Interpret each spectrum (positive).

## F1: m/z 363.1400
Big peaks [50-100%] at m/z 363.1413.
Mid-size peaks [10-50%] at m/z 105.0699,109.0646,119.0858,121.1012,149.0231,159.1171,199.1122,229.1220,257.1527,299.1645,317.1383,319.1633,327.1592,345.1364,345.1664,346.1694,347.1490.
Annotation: Low-mass fragments fit 159.1171 C12H15+, 121.1012 C9H13+, 119.0858 C9H11+, 105.0699 C8H9+. No formula scored well. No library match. It comes off at 5.4 min.

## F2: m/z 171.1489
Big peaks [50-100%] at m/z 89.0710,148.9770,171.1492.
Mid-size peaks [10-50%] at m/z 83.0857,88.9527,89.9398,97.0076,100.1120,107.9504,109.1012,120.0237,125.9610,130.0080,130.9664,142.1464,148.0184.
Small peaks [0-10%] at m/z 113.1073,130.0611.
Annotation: Likely formula C9H18N2O ([M+H]+, ion C9H19N2O+). Much of the strong signal is not assigned to this ion. It comes off at 5.3 min.

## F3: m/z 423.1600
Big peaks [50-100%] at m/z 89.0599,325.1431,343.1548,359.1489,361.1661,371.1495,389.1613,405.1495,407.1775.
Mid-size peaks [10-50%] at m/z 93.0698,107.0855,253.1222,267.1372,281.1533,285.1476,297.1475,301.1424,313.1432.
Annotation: Losses from the precursor: H2O to 405.1495. Low-mass fragments fit 107.0855 C8H11+, 93.0698 C7H9+, 89.0599 C4H9O2+. No formula scored well. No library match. It comes off at 5.3 min.

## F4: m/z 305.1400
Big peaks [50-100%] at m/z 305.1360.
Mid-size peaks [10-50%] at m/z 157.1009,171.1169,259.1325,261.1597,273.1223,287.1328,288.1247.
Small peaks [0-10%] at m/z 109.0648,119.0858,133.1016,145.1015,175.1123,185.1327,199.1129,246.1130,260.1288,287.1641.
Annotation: The ion is C17H21O5+. This scan alone may not settle the call. (p = 0.93). It comes off at 5.3 min.
Annotated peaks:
  305.1360 = precursor
  259.1325 = C16H19O3+ loss of CH2O2
  199.1129 = C14H15O+
  185.1327 = C14H17+
  175.1123 = C12H15O+
  171.1169 = C13H15+
  157.1009 = C12H13+
  145.1015 = C11H13+
  133.1016 = C10H13+
  119.0858 = C9H11+
  109.0648 = C7H9O+

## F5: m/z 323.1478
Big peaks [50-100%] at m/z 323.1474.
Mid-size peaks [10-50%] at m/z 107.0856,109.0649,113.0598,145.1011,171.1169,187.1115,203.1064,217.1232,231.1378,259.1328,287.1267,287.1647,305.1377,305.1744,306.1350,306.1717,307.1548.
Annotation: Likely formula C17H22O6 ([M+H]+, ion C17H23O6+). (p = 0.81). It comes off at 5.3 min.
Annotated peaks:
  323.1474 = precursor
  305.1377 = C17H21O5+ loss of H2O
  287.1267 = C17H19O4+ loss of 2 H2O
  259.1328 = C16H19O3+ loss of CH2O2 + H2O
  231.1378 = C15H19O2+ loss of C2H4O4
  217.1232 = C14H17O2+
  203.1064 = C13H15O2+
  187.1115 = C13H15O+
  171.1169 = C13H15+
  145.1011 = C11H13+
  113.0598 = C6H9O2+
  109.0649 = C7H9O+
  107.0856 = C8H11+

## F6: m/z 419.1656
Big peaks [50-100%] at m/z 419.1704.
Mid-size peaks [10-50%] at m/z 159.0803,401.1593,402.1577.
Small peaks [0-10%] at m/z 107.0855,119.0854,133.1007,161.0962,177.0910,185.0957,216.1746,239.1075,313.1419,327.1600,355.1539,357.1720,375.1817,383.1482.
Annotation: Ion formula probably C20H28NaO8+. This scan alone may not settle the call. (p = 0.74). It comes off at 5.3 min.
Annotated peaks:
  419.1704 = precursor
  401.1593 = C20H26NaO7+ loss of H2O
  355.1539 = C19H24NaO5+ loss of CH2O2 + H2O
  327.1600 = C20H23O4+ loss of H5NaO4
  185.0957 = C13H13O+
  177.0910 = C11H13O2+
  161.0962 = C11H13O+
  159.0803 = C11H11O+
  133.1007 = C10H13+
  119.0854 = C9H11+
  107.0855 = C8H11+

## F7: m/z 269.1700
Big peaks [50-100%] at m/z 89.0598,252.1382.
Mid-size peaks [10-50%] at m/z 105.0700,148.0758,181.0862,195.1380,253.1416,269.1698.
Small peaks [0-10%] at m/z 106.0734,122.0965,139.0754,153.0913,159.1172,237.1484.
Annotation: Low-mass fragments fit 122.0965 C8H12N+, 105.0700 C8H9+, 89.0598 C4H9O2+. No formula scored well. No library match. It comes off at 5.2 min.

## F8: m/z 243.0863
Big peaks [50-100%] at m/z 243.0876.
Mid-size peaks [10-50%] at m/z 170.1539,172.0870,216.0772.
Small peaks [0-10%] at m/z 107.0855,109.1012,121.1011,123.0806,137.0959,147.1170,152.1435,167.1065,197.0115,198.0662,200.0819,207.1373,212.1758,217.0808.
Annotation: [M+H]+ of C12H10N4O2; best candidate, uncertain: lumichrome, Cc1cc2nc3[nH]c(=O)[nH]c(=O)c3nc2cc1C. It comes off at 5.3 min.

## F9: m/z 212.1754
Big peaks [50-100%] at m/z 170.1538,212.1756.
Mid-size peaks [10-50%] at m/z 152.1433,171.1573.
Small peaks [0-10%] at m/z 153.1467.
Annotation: Likely formula C11H21N3O ([M+H]+, ion C11H22N3O+). (p = 0.81). It comes off at 5.5 min.
Annotated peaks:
  212.1756 = precursor
  170.1538 = C10H20NO+ loss of CH2N2
  152.1433 = C10H18N+ loss of CH4N2O

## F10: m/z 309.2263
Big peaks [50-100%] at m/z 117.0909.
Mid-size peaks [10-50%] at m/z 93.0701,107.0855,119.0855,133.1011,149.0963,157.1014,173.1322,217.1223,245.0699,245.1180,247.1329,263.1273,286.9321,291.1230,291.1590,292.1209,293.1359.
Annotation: Ion formula probably C15H33O6+. This scan alone may not settle the call. It comes off at 5.4 min.

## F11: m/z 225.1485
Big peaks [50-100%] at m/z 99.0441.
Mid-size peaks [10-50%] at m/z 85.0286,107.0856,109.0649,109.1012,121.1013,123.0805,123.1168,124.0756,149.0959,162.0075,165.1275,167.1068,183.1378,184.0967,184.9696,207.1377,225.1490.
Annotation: Likely formula C13H20O3 ([M+H]+, ion C13H21O3+). (p = 0.80). It comes off at 5.2 min.
Annotated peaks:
  225.1490 = precursor
  207.1377 = C13H19O2+ loss of H2O
  183.1378 = C11H19O2+ loss of C2H2O
  167.1068 = C10H15O2+ loss of C3H6O
  165.1275 = C11H17O+ loss of C2H4O2
  149.0959 = C10H13O+ loss of C3H8O2
  123.1168 = C9H15+
  123.0805 = C8H11O+
  121.1013 = C9H13+
  109.1012 = C8H13+
  109.0649 = C7H9O+
  107.0856 = C8H11+
  99.0441 = C5H7O2+
  85.0286 = C4H5O2+

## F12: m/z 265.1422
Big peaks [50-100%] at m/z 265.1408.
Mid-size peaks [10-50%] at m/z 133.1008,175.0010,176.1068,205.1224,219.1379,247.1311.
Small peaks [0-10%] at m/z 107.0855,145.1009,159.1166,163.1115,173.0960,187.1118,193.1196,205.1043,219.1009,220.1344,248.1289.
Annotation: Losses from the precursor: H2O to 247.1311, CH2O2 to 219.1379, C2H4O2 to 205.1224, C5H8O4 to 133.1008. Low-mass fragments fit 159.1166 C12H15+, 145.1009 C11H13+, 133.1008 C10H13+, 107.0855 C8H11+. No formula scored well. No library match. It comes off at 5.3 min.

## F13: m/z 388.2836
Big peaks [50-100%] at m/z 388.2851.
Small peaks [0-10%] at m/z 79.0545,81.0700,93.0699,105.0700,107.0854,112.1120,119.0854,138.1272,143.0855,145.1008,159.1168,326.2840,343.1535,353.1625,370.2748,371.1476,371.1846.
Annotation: Ion formula probably C24H38NO3+. (p = 0.85). It comes off at 5.4 min.
Annotated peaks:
  388.2851 = precursor
  370.2748 = C24H36NO2+ loss of H2O
  326.2840 = C23H36N+ loss of CH2O3
  159.1168 = C12H15+
  145.1008 = C11H13+
  143.0855 = C11H11+
  138.1272 = C9H16N+
  119.0854 = C9H11+
  112.1120 = C7H14N+
  107.0854 = C8H11+
  105.0700 = C8H9+
  93.0699 = C7H9+
  81.0700 = C6H9+
  79.0545 = C6H7+

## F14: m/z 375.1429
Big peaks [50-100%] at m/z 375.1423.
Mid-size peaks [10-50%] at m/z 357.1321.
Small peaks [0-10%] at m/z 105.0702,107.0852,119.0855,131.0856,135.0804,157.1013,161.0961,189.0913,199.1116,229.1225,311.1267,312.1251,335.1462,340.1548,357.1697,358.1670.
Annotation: Ion formula probably C20H23O7+. (p = 0.84). It comes off at 5.2 min.
Annotated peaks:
  375.1423 = precursor
  357.1321 = C20H21O6+ loss of H2O
  311.1267 = C19H19O4+ loss of CH2O2 + H2O
  229.1225 = C15H17O2+
  199.1116 = C14H15O+
  189.0913 = C12H13O2+
  161.0961 = C11H13O+
  157.1013 = C12H13+
  135.0804 = C9H11O+
  131.0856 = C10H11+
  119.0855 = C9H11+
  107.0852 = C8H11+
  105.0702 = C8H9+

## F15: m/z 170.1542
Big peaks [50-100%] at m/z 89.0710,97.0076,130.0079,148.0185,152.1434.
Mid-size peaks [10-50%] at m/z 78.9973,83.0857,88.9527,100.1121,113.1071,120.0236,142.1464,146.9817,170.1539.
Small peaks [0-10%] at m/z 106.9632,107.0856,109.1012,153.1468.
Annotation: Likely formula C10H19NO ([M+H]+, ion C10H20NO+). Much of the strong signal is not assigned to this ion. It comes off at 5.2 min.

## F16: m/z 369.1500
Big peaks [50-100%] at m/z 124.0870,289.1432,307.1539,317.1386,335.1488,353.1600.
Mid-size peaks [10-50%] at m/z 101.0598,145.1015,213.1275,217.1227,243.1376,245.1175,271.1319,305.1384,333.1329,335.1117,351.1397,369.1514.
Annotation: Losses from the precursor: H2O to 351.1397. Low-mass fragments fit 145.1015 C11H13+. Ranked ion formulas (unconfirmed): C16H26NaO8+ 0.09. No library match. It comes off at 5.2 min.

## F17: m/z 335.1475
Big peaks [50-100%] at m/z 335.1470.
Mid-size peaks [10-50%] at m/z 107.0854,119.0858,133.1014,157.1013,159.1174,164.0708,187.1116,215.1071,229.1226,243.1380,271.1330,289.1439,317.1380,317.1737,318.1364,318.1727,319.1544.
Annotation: Likely calcium adduct ion: CaC12H27N2O6+. (p = 0.53). It comes off at 5.4 min.

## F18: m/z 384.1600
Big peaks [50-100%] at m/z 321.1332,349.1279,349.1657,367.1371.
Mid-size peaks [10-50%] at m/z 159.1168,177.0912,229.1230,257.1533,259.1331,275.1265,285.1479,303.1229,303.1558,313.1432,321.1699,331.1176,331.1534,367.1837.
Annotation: Likely calcium adduct ion: CaC13H32N2O6S+. (p = 0.72). It comes off at 5.3 min.

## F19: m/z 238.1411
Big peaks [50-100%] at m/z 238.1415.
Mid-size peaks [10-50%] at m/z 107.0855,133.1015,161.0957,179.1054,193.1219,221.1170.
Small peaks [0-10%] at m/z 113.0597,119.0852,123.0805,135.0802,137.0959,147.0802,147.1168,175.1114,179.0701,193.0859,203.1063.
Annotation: Ion formula probably C11H21NNaO3+. Another ion of the same compound would help confirm this. (p = 0.81). It comes off at 5.3 min.
Annotated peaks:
  238.1415 = precursor
  179.1054 = C9H16NaO2+ loss of C2H5NO
  161.0957 = C11H13O+ loss of H8NNaO2
  147.1168 = C11H15+ loss of H6NNaO3
  147.0802 = C10H11O+ loss of CH10NNaO2
  137.0959 = C9H13O+
  135.0802 = C9H11O+
  133.1015 = C10H13+
  123.0805 = C8H11O+
  119.0852 = C9H11+
  113.0597 = C6H9O2+
  107.0855 = C8H11+

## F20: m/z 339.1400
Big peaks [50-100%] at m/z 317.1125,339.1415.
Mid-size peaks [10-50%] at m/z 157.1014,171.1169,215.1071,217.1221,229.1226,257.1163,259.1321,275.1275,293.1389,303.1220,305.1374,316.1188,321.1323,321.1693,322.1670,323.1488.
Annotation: Low-mass fragments fit 171.1169 C13H15+, 157.1014 C12H13+. No formula scored well. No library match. It comes off at 5.4 min.

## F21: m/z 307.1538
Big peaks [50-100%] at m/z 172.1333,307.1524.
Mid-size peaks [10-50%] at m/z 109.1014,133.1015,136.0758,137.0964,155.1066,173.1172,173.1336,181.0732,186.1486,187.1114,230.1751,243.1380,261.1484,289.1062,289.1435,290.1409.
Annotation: Likely formula C17H22O5 ([M+H]+, ion C17H23O5+). (p = 0.77). It comes off at 5.3 min.
Annotated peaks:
  307.1524 = precursor
  289.1435 = C17H21O4+ loss of H2O
  261.1484 = C16H21O3+ loss of CH2O2
  243.1380 = C16H19O2+ loss of CH2O2 + H2O
  187.1114 = C13H15O+
  173.1336 = C13H17+
  173.1172 = C9H17O3+
  155.1066 = C9H15O2+
  137.0964 = C9H13O+
  133.1015 = C10H13+
  109.1014 = C8H13+

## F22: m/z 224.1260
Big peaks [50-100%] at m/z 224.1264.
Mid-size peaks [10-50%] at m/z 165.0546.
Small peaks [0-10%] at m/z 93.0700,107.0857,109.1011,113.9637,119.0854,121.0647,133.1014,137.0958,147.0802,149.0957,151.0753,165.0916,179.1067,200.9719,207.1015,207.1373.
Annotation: Likely formula C10H19NO3 ([M+Na]+, ion C10H19NNaO3+). Another ion of the same compound would help confirm this. (p = 0.89). It comes off at 5.4 min.
Annotated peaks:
  224.1264 = precursor
  165.0916 = C10H13O2+ loss of H6NNaO
  151.0753 = C9H11O2+ loss of CH8NNaO
  149.0957 = C10H13O+ loss of H6NNaO2
  147.0802 = C10H11O+ loss of H8NNaO2
  137.0958 = C9H13O+ loss of CH6NNaO2
  133.1014 = C10H13+ loss of H6NNaO3
  121.0647 = C8H9O+
  119.0854 = C9H11+
  109.1011 = C8H13+
  107.0857 = C8H11+
  93.0700 = C7H9+

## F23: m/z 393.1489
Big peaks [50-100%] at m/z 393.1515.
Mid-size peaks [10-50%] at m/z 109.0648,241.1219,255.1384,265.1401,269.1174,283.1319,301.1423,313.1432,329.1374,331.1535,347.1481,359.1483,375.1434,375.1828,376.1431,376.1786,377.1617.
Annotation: No formula scored well. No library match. It comes off at 5.3 min.

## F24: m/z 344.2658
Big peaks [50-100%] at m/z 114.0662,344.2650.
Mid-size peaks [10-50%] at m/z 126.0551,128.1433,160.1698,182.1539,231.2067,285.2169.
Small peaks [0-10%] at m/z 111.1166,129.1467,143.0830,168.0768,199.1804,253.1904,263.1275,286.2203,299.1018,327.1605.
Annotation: Low-mass fragments fit 160.1698 C9H22NO+, 128.1433 C8H18N+, 111.1166 C8H15+. No formula scored well. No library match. It comes off at 5.4 min.

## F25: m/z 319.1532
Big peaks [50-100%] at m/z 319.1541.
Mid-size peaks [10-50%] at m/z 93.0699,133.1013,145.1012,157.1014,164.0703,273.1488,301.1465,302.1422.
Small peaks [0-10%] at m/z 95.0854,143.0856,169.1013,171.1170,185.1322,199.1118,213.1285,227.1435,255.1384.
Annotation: The ion is C18H23O5+. (p = 0.96). It comes off at 5.3 min.
Chance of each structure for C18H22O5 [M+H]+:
  3-hydroxy-5,17-dioxo-4,5-secoestra-2,10-diene-3-oic acid, CC12CCC3C(=CC=C(O)C(=O)O)C(=O)CCC3C1CCC2=O (0.07)
  Laurycolactone A, CC1=CC(=O)C2(C)C1CC(=O)C1(C)C3C(=O)OC(C3C)C(O)C21 (0.06)
  other (0.87)
Annotated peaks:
  319.1541 = precursor
  273.1488 = C17H21O3+ loss of CH2O2
  255.1384 = C17H19O2+ loss of CH2O2 + H2O
  227.1435 = C16H19O+ loss of C2H4O4
  213.1285 = C15H17O+
  199.1118 = C14H15O+
  185.1322 = C14H17+
  171.1170 = C13H15+
  169.1013 = C13H13+
  157.1014 = C12H13+
  145.1012 = C11H13+
  143.0856 = C11H11+
  133.1013 = C10H13+
  95.0854 = C7H11+
  93.0699 = C7H9+

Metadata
Source given for the study: environmental samples
MS platform: Q Exactive
Preparation in this study: Seawater extracted on PPL solid-phase cartridges, eluted with methanol; LC-MS/MS in positive mode on a Q Exactive.
Method: positive mode
Extract: PPL solid-phase extraction
Material: seawater dissolved organic matter
Title: Marine DOM Hawaii K-Bay Survey
Accession: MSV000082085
